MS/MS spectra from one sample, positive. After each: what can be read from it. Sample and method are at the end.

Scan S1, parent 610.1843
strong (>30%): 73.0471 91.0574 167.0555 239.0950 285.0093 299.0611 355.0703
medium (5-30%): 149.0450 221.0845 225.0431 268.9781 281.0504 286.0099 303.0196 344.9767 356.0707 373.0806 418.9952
Likely siloxane background ion. Confidence 0.95. Eluted at 603 s.

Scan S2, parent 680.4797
strong (>30%): 383.1408 [C22H24O4P+] 439.2032 [C26H32O4P+] 495.2656 [C30H40O4P+ (loss of C12H27N)] 551.3279 [C34H48O4P+ (loss of C8H19N)] 607.3906 [C38H56O4P+ (loss of C4H11N)]
medium (5-30%): 57.0704 [C4H9+ from *C(C)(C)C] 327.0771 [C18H16O4P+] 440.2076 496.2689 552.3322 608.3933 663.4570
[M+NH4]+ of C42H63O4P, probably Tris(2,4-di-tert-butylphenyl)phosphate, CC(C)(C)c1ccc(OP(=O)(Oc2ccc(C(C)(C)C)cc2C(C)(C)C)Oc2ccc(C(C)(C)C)cc2C(C)(C)C)c(C(C)(C)C)c1. Class: Organic phosphoric acids and derivatives. Confidence 0.86. Eluted at 611 s.
Ranked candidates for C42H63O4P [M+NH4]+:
0.86 Tris(2,4-di-tert-butylphenyl)phosphate, CC(C)(C)c1ccc(OP(=O)(Oc2ccc(C(C)(C)C)cc2C(C)(C)C)Oc2ccc(C(C)(C)C)cc2C(C)(C)C)c(C(C)(C)C)c1
0.14 other

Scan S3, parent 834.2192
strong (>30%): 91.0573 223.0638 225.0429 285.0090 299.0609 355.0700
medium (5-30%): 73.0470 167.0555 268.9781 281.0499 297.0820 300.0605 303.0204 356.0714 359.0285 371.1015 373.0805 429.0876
Likely siloxane background ion. Confidence 0.95. Eluted at 614 s.

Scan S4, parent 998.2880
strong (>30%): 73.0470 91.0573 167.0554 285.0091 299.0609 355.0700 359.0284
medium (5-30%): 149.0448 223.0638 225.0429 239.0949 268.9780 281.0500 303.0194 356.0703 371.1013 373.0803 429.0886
Likely siloxane background ion. Confidence 0.95. Eluted at 617 s.

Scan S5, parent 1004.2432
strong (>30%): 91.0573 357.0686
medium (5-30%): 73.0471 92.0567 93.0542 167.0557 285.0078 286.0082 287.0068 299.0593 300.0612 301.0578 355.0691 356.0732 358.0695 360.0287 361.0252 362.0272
By mass alone: 93.0542 C3H9O3+. No confident formula. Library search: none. Eluted at 617 s.

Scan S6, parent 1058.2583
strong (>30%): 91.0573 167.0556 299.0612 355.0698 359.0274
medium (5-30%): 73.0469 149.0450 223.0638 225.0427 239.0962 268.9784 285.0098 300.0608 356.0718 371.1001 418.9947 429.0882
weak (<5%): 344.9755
Likely siloxane background ion. Confidence 0.95. Eluted at 618 s.

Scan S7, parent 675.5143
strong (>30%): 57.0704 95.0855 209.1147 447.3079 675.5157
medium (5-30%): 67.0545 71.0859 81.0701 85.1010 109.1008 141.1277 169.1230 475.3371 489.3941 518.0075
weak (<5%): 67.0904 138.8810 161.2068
By mass alone: 169.1230 C10H17O2+, 141.1277 C9H17O+, 109.1008 C8H13+, 95.0855 C7H11+, 85.1010 C6H13+, 81.0701 C6H9+, 71.0859 C5H11+, 67.0545 C5H7+, 57.0704 C4H9+. Formula candidates: C39H72NaO7+, score 0.15. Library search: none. Eluted at 625 s.

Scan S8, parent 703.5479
strong (>30%): 57.0704 [C4H9+] 321.2399 [C18H34NaO3+] 703.5488 [C41H76NaO7+ (precursor)]
medium (5-30%): 67.0546 [C5H7+] 71.0858 [C5H11+] 81.0701 [C6H9+] 83.0857 [C6H11+] 95.0854 [C7H11+] 97.1012 [C7H13+] 109.1012 [C8H13+] 127.1115 [C8H15O+] 322.2441 421.2920 [C23H42NaO5+] 503.3715 [C29H52NaO5+] 559.4321 [C33H60NaO5+ (loss of C8H16O2)]
weak (<5%): 85.1011 [C6H13+] 125.0963 [C8H13O+] 335.2186 [C18H32NaO4+]
Best ion formula, uncertain: C41H76NaO7+. Eluted at 627 s.

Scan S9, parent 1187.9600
strong (>30%): 605.4753
medium (5-30%): 57.0703 [C4H9+] 71.0858 [C5H11+] 81.0700 [C6H9+] 85.1012 [C6H13+] 95.0855 [C7H11+] 109.1012 [C8H13+] 127.1117 [C8H15O+] 183.1746 [C12H23O+] 383.3153 [C23H43O4+] 405.2975 [C23H42NaO4+] 411.3456 439.3781 [C27H51O4+] 461.3602 606.4795
Best ion formula, uncertain: C70H132NaO12+. This scan alone may not settle the call. Confidence 0.88. Eluted at 633 s.

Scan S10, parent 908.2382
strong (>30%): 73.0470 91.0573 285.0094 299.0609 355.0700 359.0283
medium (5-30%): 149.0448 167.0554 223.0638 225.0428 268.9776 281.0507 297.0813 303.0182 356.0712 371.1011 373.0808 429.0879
Likely siloxane background ion. Confidence 0.95. Eluted at 639 s.

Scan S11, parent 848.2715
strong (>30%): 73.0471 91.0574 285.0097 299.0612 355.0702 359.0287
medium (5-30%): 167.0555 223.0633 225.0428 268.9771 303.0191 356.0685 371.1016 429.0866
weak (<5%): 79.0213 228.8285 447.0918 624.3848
Likely siloxane background ion. Confidence 0.95. Eluted at 640 s.

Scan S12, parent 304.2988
strong (>30%): 304.2991 [C21H38N+ (precursor)]
medium (5-30%): 80.0496 [C5H6N+]
weak (<5%): 57.0704 [C4H9+] 58.0655 [C3H8N+] 71.0858 [C5H11+] 85.1012 [C6H13+] 91.0542 [C7H7+] 212.2375 [C14H30N+ (loss of C7H8)]
Tentatively Benzododecinium, CCCCCCCCCCCC[N+](C)(C)Cc1ccccc1 or a related isomer (C21H38N, [M]+). Confidence 0.70. Eluted at 642 s.
Ranked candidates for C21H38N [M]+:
0.39 Benzododecinium, CCCCCCCCCCCC[N+](C)(C)Cc1ccccc1
0.06 Cetylpyridinium, CCCCCCCCCCCCCCCC[n+]1ccccc1
0.55 other

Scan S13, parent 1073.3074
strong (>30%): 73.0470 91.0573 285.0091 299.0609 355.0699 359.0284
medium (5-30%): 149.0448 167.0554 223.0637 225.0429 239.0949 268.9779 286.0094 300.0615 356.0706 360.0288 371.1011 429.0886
Likely siloxane background ion. Confidence 0.95. Eluted at 644 s.

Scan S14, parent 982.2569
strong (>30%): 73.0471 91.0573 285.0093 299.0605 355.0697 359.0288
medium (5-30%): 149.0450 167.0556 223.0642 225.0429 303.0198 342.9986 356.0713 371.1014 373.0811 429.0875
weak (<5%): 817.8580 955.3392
Likely siloxane background ion. Confidence 0.95. Eluted at 649 s.

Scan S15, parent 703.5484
strong (>30%): 57.0703 [C4H9+] 265.1771 [C14H26NaO3+] 503.3708 [C29H52NaO5+] 703.5487 [C41H76NaO7+ (precursor)]
medium (5-30%): 67.0546 [C5H7+] 71.0858 [C5H11+] 81.0701 [C6H9+] 83.0857 [C6H11+] 85.1013 [C6H13+] 95.0856 [C7H11+] 109.1012 [C8H13+] 183.1744 [C12H23O+] 197.1900 [C13H25O+] 266.1811 293.2081 [C16H30NaO3+] 311.2216 [C18H31O4+] 439.3781 [C27H51O4+] 461.3593 [C27H50NaO4+]
Best ion formula, uncertain: C41H76NaO7+. Eluted at 650 s.

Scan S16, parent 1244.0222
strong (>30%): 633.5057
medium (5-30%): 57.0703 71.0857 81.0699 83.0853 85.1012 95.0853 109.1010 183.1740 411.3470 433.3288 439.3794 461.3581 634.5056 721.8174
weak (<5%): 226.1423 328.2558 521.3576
The ion is C74H140NaO12+. Much of the strong signal is not assigned to this ion. Eluted at 668 s.

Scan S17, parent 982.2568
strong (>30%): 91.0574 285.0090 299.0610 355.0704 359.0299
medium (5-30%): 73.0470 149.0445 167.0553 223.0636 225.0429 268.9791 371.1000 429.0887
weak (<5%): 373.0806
Likely siloxane background ion. Confidence 0.95. Eluted at 676 s.

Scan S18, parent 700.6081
strong (>30%): 183.1747 [C12H23O+] 439.3797 [C27H51O4+]
medium (5-30%): 57.0703 [C4H9+] 71.0859 [C5H11+] 81.0700 [C6H9+] 83.0857 [C6H11+] 85.1013 [C6H13+] 95.0856 [C7H11+] 109.1014 [C8H13+] 121.1215 147.1267 188.0983 234.1946 257.2117 [C15H29O3+] 361.6969 465.3903
C41H82NO7+; most likely C41H78O7 as [M+NH4]+. No structure assigned. Class: Glycerolipids. Confidence 0.97. Eluted at 678 s.
Ranked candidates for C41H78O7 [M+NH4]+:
0.07 [2,2-bis(dodecanoyloxymethyl)-3-hydroxypropyl] dodecanoate, CCCCCCCCCCCC(=O)OCC(CO)(COC(=O)CCCCCCCCCCC)COC(=O)CCCCCCCCCCC
0.93 other

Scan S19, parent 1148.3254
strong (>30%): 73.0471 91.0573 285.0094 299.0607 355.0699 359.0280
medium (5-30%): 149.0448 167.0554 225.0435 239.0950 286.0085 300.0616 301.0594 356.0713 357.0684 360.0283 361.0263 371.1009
Likely siloxane background ion. Confidence 0.95. Eluted at 681 s.

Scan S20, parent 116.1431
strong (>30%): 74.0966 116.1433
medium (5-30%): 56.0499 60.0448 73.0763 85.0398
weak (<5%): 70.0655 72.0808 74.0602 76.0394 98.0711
C7H18N+; most likely C7H17N as [M+H]+. No structure assigned. Eluted at 703 s.

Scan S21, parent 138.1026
strong (>30%): 138.1024 [C7H12N3+ (precursor)]
medium (5-30%): 97.0760 [C5H9N2+ (loss of C2H3N)] 121.0397
weak (<5%): 56.0500 [C3H6N+ (loss of C4H6N2)] 57.0452 [C2H5N2+ (loss of C5H7N)] 80.0494 [C5H6N+ (loss of C2H6N2)] 95.0603 [C5H7N2+ (loss of C2H5N)] 96.0556 [C4H6N3+ (loss of C3H6)] 96.0806 [C6H10N+ (loss of CH2N2)] 98.0962 [C6H12N+ (loss of CN2)] 110.0713 [C5H8N3+ (loss of C2H4)] 110.0962 121.0504 121.0760 [C7H9N2+ (loss of NH3)]
The ion is C7H12N3+. Confidence 1.00. Eluted at 706 s.

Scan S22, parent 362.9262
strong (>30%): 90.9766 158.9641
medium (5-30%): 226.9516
Reads as salt cluster ion (C5H5O10Na6+). Confidence 0.94. Eluted at 707 s.

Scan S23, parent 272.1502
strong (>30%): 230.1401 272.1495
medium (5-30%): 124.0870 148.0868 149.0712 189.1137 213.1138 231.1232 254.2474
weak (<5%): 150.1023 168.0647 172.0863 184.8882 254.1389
Losses from the precursor: H2O to 254.1389, C2H2O to 230.1401. Formula candidates: C14H18N5O+, score 0.90. Top candidate: [M+H]+ of C14H17N5O. If C14H18N5O+: peaks explained: 254.1389 C14H16N5+, 231.1232 C12H15N4O+, 230.1401 C12H16N5+, 213.1138 C12H13N4+, 189.1137 C10H13N4+, 172.0863 C10H10N3+, 150.1023 C8H12N3+, 149.0712 C8H9N2O+, 148.0868 C8H10N3+, 124.0870 C6H10N3+. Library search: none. Eluted at 708 s.

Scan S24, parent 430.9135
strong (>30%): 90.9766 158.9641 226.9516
Reads as salt cluster ion (C6H6O12Na7+). Confidence 0.84. Eluted at 708 s.

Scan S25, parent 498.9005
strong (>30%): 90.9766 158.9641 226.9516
Reads as salt cluster ion (C7H3O10F6Na6+). Confidence 0.96. Eluted at 708 s.

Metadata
Source given for the study: Homo sapiens
MS platform: Q Exactive
Preparation in this study: Thermo Q Exactive, C18 reversed-phase UHPLC, positive polarity data-dependent LC-MS/MS.
Material: baby formula
Method: C18 RP-UHPLC, positive mode, Q Exactive
Product: Abbott Pro Sensitive
Title: FOOD Project - Baby Formula
MassIVE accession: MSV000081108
